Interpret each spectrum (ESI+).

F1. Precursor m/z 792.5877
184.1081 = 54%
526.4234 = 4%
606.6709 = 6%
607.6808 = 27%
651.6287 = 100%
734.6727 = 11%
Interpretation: Probably PC 38:4, C46H84NO8P, as [M+H-H2O]+. Confidence 0.76. Eluted at 55.7 min.
Peak assignments: 184.1081: C6H19NO3P+

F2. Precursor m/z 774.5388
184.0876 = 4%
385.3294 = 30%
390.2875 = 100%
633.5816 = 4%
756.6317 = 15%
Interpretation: The ion is C45H77NO7P+. Likely class: Glycerophospholipids. A better scan would help confirm this. Confidence 0.97. Eluted at 55.7 min.
Peak assignments: 385.3294: C23H45O4+

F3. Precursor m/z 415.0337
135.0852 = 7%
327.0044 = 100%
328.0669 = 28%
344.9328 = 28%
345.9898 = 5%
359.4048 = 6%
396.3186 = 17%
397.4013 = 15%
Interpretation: Reads as inorganic or metal-containing ion. A better scan would help confirm this. Confidence 0.78. Eluted at 55.8 min.

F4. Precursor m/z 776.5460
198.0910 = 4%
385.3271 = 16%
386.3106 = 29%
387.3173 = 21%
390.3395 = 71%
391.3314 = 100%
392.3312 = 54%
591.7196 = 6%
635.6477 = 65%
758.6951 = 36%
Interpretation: Ion formula probably C45H77NO7P+. The selected precursor is its M+2 isotope peak. Confidence 0.88. Eluted at 55.9 min.

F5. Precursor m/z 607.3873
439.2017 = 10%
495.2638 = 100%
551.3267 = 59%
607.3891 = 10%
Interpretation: C38H56O4P+; most likely C38H55O4P as [M+H]+. No structure assigned. Confidence 0.86. Eluted at 55.9 min.
Peak assignments: 607.3891: C38H56O4P+ precursor; 551.3267: C34H48O4P+ (loss of C4H8); 495.2638: C30H40O4P+; 439.2017: C26H32O4P+
Chance of each structure for C38H55O4P [M+H]+: CC(C)(C)c1ccc(OP(=O)(Oc2ccc(C(C)(C)C)cc2C(C)(C)C)Oc2ccc(C(C)(C)C)cc2C(C)(C)C)cc1 (in silico) (0.16); (2-tert-butylphenyl) bis(2,4-ditert-butylphenyl) phosphate, CC(C)(C)c1ccc(OP(=O)(Oc2ccccc2C(C)(C)C)Oc2ccc(C(C)(C)C)cc2C(C)(C)C)c(C(C)(C)C)c1 (0.04); none of these (0.80)

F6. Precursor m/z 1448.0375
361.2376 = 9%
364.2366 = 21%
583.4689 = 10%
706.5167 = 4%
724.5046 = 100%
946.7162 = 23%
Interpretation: Ion formula probably C82H149N2O14P2+. This ion alone may not settle the call. Much of the strong signal is not assigned to this ion. Eluted at 56.1 min.

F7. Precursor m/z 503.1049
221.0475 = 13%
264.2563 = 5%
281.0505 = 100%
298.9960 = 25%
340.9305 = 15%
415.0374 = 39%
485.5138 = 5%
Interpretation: Reads as siloxane background ion. A better scan would help confirm this. Confidence 0.93. Eluted at 56.1 min.

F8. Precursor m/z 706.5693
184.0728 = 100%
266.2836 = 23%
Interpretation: Probably PC O-31:0, C39H80NO7P, as [M+H]+. Confidence 0.72. Eluted at 56.2 min.
Peak assignments: 266.2836: C18H36N+; 184.0728: C5H15NO4P+

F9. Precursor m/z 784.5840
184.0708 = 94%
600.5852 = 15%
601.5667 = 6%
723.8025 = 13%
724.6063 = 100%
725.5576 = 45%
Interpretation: Ion formula probably C44H83NO8P+. A better scan would help confirm this. Eluted at 56.4 min.

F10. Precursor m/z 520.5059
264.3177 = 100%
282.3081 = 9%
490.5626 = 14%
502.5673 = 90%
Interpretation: The ion is C34H66NO2+. A better scan would help confirm this. Much of the strong signal is not assigned to this ion. Eluted at 56.4 min.

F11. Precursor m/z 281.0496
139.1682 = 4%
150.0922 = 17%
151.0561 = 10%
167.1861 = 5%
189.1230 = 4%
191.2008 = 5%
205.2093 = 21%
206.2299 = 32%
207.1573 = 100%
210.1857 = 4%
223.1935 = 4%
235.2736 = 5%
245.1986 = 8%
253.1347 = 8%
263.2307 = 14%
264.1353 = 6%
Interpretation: Ion formula probably C13H14ClN2OS+. A better scan would help confirm this. Eluted at 56.6 min.

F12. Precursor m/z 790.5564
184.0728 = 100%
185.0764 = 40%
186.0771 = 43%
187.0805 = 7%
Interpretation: C42H81NO10P+; most likely C42H80NO10P as [M+H]+. No structure assigned. A better scan would help confirm this. Confidence 0.86. Eluted at 56.7 min.
Peak assignments: 184.0728: C5H15NO4P+

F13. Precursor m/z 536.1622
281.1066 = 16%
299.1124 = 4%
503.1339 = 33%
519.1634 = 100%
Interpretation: Reads as siloxane background ion. A better scan would help confirm this. Confidence 0.93. Eluted at 56.7 min.

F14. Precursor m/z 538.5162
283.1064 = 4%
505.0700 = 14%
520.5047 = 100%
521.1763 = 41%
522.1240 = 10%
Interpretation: Ion formula probably C34H68NO3+. Confidence 0.74. Eluted at 56.9 min.
Peak assignments: 520.5047: C34H66NO2+ (loss of H2O)

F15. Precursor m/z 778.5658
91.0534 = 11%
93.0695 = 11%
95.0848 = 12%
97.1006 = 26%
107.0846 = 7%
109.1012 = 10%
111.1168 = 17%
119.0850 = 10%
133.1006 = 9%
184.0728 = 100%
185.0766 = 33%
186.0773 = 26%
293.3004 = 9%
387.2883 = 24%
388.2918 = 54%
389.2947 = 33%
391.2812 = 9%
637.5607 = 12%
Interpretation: Low-mass fragments fit 133.1006 C10H13+, 119.0850 C9H11+, 111.1168 C8H15+, 109.1012 C8H13+, 107.0846 C8H11+, 97.1006 C7H13+, 95.0848 C7H11+, 93.0695 C7H9+, 91.0534 C7H7+. No formula scored well. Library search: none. Eluted at 57.0 min.

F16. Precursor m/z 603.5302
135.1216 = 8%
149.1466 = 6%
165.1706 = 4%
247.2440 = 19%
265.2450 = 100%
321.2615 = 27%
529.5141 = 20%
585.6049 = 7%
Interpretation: Ion formula probably C39H71O4+. Eluted at 57.0 min.

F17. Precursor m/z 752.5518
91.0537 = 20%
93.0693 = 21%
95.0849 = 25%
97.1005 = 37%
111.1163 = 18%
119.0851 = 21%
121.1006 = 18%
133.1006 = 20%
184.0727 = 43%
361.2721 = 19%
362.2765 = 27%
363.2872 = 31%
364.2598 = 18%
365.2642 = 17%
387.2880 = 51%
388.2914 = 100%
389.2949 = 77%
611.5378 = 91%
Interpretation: Low-mass fragments fit 133.1006 C10H13+, 121.1006 C9H13+, 119.0851 C9H11+, 111.1163 C8H15+, 97.1005 C7H13+, 95.0849 C7H11+, 93.0693 C7H9+, 91.0537 C7H7+. No formula scored well. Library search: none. Eluted at 57.1 min.

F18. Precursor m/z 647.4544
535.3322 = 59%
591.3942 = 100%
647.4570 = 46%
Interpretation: C42H64O3P+; most likely C42H63O3P as [M+H]+. No structure assigned. Confidence 0.89. Eluted at 57.4 min.
Peak assignments: 647.4570: C42H64O3P+ precursor; 591.3942: C38H56O3P+ (loss of C4H8); 535.3322: C34H48O3P+
Chance of each structure for C42H63O3P [M+H]+: Irgafos 168, CC(C)(C)c1ccc(OP(Oc2ccc(C(C)(C)C)cc2C(C)(C)C)Oc2ccc(C(C)(C)C)cc2C(C)(C)C)c(C(C)(C)C)c1 (0.30); tris(3,5-ditert-butylphenyl) phosphite, CC(C)(C)c1cc(OP(Oc2cc(C(C)(C)C)cc(C(C)(C)C)c2)Oc2cc(C(C)(C)C)cc(C(C)(C)C)c2)cc(C(C)(C)C)c1 (0.05); tris(2,6-ditert-butylphenyl) phosphite, CC(C)(C)c1cccc(C(C)(C)C)c1OP(Oc1c(C(C)(C)C)cccc1C(C)(C)C)Oc1c(C(C)(C)C)cccc1C(C)(C)C (0.04); none of these (0.61)

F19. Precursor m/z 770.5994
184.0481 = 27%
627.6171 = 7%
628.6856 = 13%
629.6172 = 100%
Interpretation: Ion formula probably C44H85NO7P+. A better scan would help confirm this. Eluted at 57.5 min.

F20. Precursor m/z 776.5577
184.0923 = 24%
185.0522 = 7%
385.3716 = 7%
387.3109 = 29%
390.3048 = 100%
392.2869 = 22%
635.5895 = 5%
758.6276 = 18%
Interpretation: Ion formula probably C45H79NO7P+. A better scan would help confirm this. Confidence 0.76. Eluted at 57.9 min.

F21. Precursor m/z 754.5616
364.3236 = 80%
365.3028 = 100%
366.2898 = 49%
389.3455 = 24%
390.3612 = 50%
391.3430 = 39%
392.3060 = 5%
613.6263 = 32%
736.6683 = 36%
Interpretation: Ion formula probably C43H79NO7P+. The selected precursor is its M+2 isotope peak. Confidence 0.50. Eluted at 57.9 min.

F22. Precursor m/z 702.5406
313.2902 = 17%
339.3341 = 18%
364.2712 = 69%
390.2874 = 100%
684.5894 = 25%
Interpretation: The ion is C39H77NO7P+. A better scan would help confirm this. Confidence 0.97. Eluted at 58.0 min.

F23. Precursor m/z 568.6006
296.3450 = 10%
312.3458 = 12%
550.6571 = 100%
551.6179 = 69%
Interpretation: Ion formula probably C37H78NO2+. A better scan would help confirm this. Eluted at 58.3 min.

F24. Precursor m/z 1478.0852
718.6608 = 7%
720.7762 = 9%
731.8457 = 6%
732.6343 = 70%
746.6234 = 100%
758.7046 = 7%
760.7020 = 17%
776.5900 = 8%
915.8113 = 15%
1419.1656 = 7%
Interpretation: Ion formula probably C82H156N2NaO14P2+. This ion alone may not settle the call. Much of the strong signal is not assigned to this ion. Eluted at 58.3 min.

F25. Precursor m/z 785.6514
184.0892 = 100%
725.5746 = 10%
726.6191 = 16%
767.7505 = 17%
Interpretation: Ion formula probably C45H90N2O6P+. A better scan would help confirm this. Eluted at 58.4 min.

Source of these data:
Source: Homo sapiens
MS platform: LTQ Orbitrap Velos
Study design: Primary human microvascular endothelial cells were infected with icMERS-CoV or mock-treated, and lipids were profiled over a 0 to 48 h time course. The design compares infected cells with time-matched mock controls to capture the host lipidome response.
Run details: material: primary human microvascular endothelial cells; method: lipidomics, positive mode, HSS T3 column, LTQ Orbitrap Velos; extract: MPLEx chloroform phase (lipids); time: 0 h; treatment: icMERS-CoV infection
Dataset: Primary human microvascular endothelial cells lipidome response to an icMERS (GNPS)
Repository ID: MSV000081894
